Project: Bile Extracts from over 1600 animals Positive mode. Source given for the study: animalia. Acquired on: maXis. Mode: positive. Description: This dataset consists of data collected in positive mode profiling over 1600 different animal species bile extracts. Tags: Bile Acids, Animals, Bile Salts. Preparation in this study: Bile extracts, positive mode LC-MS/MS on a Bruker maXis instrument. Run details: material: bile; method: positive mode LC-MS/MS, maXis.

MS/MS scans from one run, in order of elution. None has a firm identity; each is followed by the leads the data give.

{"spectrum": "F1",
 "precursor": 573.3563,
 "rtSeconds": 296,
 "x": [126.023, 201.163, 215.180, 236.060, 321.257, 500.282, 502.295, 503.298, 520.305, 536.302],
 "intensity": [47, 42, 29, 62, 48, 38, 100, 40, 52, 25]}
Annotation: C29H53N2O7S+; most likely C29H49NO7S as [M+NH4]+. No structure assigned. Class: Steroids and steroid derivatives. This scan alone may not settle the call.
Candidates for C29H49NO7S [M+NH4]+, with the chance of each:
- 13% CC(C(=O)CCC(C)C1CCC2C3C(O)CC4CC(O)CCC4(C)C3CCC12C)C(=O)NCCS(=O)(=O)O (in silico)
- 87% something else

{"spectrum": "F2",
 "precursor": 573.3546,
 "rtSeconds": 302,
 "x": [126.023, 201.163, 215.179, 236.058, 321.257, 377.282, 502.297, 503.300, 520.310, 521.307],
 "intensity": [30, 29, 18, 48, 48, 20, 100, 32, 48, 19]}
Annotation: Fragments: 520.310 C29H46NO5S+, 502.297 C29H44NO4S+, 321.257 C16H37N2O2S+, 236.058 C8H14NO5S+, 201.163 C15H21+, 126.023 C2H8NO3S+. C29H53N2O7S+; most likely C29H49NO7S as [M+NH4]+. No structure assigned. Class: Steroids and steroid derivatives.
Candidates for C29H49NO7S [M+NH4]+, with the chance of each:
- 15% CC(C(=O)CCC(C)C1CCC2C3C(O)CC4CC(O)CCC4(C)C3CCC12C)C(=O)NCCS(=O)(=O)O (in silico)
- 85% something else

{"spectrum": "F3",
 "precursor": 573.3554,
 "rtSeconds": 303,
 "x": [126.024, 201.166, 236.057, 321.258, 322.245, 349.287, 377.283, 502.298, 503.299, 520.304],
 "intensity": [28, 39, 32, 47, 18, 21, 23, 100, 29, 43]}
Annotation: C29H53N2O7S+; most likely C29H49NO7S as [M+NH4]+. No structure assigned. Class: Steroids and steroid derivatives.
Candidates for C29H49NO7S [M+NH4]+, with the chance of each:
- 15% CC(C(=O)CCC(C)C1CCC2C3C(O)CC4CC(O)CCC4(C)C3CCC12C)C(=O)NCCS(=O)(=O)O (in silico)
- 85% something else

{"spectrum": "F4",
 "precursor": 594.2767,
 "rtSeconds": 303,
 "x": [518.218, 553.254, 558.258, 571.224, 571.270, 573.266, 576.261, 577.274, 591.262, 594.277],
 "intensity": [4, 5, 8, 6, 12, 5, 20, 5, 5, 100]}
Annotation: Mass differences fit 2 H2O to 558.258. No formula scored well. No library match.

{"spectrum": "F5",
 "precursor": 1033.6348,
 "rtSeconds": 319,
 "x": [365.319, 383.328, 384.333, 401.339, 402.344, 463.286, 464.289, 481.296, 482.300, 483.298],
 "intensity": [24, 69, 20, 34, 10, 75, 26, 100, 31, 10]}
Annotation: Fragment formulas: 401.339 C27H45O2+, 383.328 C27H43O+. Best ion formula, uncertain: C54H97O14S2+.

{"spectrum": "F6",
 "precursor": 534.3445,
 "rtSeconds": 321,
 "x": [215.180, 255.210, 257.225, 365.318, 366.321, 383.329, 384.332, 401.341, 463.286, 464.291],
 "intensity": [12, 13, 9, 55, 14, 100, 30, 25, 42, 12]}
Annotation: Fragment formulas: 463.286 C27H43O4S+, 401.341 C24H49O2S+, 255.210 C19H27+. Best ion formula, uncertain: C27H52NO7S+.

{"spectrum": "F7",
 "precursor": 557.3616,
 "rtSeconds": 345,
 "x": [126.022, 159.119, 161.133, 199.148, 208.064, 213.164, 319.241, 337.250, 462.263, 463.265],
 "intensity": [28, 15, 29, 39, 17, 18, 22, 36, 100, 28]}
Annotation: Small ions: 161.133 C12H17+. Ranked ion formulas (unconfirmed): C29H53N2O6S+ (90% of fragment height). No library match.

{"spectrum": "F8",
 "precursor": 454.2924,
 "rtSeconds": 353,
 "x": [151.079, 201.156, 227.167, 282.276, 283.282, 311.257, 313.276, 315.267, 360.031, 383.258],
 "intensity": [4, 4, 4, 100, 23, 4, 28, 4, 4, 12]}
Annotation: Mass differences fit C2H8NO4P to 313.276. C21H45NO7P+; most likely C21H44NO7P as [M+H]+. No structure assigned. Class: Glycerophospholipids. This scan alone may not settle the call.

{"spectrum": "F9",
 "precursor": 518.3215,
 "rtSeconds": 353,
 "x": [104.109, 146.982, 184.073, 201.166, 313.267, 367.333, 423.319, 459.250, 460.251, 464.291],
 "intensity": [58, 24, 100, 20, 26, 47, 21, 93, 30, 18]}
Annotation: Mass differences fit 3 H2O to 464.291, C3H9N to 459.250. Fragments: 459.250 C21H41NaO7P+, 146.982 C2H5NaO4P+. Best ion formula, uncertain: C24H50NNaO7P+. Class: Glycerophospholipids.

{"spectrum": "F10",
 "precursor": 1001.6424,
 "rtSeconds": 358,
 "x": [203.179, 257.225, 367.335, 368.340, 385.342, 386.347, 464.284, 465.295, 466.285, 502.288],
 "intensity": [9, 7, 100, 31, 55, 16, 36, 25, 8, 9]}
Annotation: Assigned ions: 465.295 C30H41O4+, 385.342 C27H45O+, 367.335 C27H43+, 257.225 C19H29+, 203.179 C15H23+. Best ion formula, uncertain: C54H97O12S2+.

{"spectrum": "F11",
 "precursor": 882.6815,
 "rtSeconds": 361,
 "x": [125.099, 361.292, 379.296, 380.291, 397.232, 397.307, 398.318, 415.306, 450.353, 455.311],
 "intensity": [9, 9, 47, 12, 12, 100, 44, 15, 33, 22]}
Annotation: Best ion formula, uncertain: C54H92NO8+. Another ion of the same compound would help confirm this.

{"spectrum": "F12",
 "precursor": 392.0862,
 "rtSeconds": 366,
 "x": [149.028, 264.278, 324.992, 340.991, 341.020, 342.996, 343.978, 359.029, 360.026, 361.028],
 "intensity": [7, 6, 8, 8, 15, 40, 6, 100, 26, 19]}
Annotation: Likely siloxane background ion.

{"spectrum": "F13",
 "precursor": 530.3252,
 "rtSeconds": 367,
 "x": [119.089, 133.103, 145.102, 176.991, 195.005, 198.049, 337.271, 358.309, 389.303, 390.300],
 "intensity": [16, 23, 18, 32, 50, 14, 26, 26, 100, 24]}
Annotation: Assigned ions: 390.300 C24H40NO3+, 389.303 C25H41O3+, 358.309 C24H40NO+, 337.271 C21H37O3+, 195.005 C5H8O6P+, 145.102 C11H13+. Best ion formula, uncertain: C27H49NO7P+. Class: Glycerophospholipids.

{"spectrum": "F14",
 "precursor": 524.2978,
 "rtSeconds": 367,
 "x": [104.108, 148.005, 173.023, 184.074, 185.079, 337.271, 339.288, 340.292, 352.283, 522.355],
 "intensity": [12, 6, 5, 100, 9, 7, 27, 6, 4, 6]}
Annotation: Main product ions: 352.283 C21H38NO3+, 339.288 C21H39O3+, 337.271 C21H37O3+. Tentatively the lipid LPS 18:1 (C24H46NO9P, [M+H]+).

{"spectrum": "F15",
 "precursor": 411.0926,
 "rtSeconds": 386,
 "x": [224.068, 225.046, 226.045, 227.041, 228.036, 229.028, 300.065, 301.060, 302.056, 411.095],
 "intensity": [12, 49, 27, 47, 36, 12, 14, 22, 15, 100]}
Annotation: No formula scored well. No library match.

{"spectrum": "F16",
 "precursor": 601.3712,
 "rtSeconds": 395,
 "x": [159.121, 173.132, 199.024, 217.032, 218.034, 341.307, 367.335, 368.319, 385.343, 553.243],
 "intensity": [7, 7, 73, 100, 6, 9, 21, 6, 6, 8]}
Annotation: Fragments: 341.307 C21H41O3+, 199.024 C8H7O6+, 173.132 C13H17+. C33H54NaO8+; most likely C33H54O8 as [M+Na]+. No structure assigned. Class: Steroids and steroid derivatives.

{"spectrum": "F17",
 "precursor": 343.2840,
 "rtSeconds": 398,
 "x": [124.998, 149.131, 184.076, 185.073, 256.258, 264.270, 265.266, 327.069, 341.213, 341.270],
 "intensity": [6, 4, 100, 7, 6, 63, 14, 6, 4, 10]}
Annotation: Ranked ion formulas (unconfirmed): C21H35N4+ (50% of fragment height). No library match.

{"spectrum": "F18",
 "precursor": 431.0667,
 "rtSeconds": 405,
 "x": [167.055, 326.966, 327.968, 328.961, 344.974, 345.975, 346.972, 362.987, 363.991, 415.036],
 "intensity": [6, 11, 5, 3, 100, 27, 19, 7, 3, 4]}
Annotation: Likely inorganic or metal-containing ion.

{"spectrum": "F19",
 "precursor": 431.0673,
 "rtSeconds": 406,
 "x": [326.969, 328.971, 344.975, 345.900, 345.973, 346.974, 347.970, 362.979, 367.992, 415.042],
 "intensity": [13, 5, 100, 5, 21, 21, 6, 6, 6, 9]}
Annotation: Likely inorganic or metal-containing ion.

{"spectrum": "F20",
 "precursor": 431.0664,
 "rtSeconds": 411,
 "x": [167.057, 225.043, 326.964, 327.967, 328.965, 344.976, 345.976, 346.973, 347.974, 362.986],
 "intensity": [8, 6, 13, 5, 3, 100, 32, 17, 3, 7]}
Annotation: Likely inorganic or metal-containing ion.

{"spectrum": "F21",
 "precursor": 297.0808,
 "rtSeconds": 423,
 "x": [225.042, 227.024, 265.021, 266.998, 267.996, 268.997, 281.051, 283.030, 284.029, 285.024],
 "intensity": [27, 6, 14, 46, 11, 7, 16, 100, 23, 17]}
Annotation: Best ion formula, uncertain: C14H12F3N2O2+. This scan alone may not settle the call. Some main peaks are unassigned, so the spectrum may be mixed.

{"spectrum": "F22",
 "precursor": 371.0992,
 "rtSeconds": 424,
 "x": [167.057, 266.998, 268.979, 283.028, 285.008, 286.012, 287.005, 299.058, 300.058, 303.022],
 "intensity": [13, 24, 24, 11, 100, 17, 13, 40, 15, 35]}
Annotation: Likely siloxane background ion.

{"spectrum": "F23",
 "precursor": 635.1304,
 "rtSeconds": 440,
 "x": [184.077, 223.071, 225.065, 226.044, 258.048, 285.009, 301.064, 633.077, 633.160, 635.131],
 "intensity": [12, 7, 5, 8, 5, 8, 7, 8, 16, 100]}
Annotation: Likely siloxane background ion. This scan alone may not settle the call.

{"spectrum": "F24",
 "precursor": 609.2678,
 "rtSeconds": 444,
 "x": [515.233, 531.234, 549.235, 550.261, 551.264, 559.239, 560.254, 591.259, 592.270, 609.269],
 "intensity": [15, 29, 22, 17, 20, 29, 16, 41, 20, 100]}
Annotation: Mass differences fit H2O to 591.259. Fragment formulas: 591.259 C35H35N4O5+, 551.264 C33H35N4O4+, 549.235 C34H33N2O5+. Best ion formula, uncertain: C35H37N4O6+. Class: Tetrapyrroles and derivatives.

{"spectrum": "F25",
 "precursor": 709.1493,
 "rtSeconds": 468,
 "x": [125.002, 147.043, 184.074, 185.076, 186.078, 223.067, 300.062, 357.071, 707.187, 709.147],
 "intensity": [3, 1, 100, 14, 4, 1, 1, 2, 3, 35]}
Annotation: Ranked ion formulas (unconfirmed): C28H34N2NaO16S+ (93% of fragment height). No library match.

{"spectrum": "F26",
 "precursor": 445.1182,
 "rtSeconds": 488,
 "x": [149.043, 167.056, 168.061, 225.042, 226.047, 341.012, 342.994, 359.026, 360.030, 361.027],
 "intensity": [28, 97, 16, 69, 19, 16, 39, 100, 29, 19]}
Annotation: Likely siloxane background ion.

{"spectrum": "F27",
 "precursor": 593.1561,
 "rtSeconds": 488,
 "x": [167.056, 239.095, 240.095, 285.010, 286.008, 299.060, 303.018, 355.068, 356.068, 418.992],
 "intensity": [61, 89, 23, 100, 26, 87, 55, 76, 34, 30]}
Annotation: Likely siloxane background ion.

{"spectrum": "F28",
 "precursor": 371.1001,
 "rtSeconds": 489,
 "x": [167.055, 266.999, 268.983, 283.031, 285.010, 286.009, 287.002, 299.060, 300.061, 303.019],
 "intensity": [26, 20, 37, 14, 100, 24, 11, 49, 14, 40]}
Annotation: Likely siloxane background ion.

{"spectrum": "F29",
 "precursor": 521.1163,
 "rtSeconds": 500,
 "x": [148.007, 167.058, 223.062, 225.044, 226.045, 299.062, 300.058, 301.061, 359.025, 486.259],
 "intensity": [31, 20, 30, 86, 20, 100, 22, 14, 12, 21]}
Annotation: Likely siloxane background ion. This scan alone may not settle the call.

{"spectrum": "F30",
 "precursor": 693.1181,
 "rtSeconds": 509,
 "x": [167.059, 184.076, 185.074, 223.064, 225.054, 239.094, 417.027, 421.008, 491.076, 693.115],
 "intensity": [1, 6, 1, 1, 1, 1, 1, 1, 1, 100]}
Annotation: Likely inorganic or metal-containing ion. This scan alone may not settle the call.
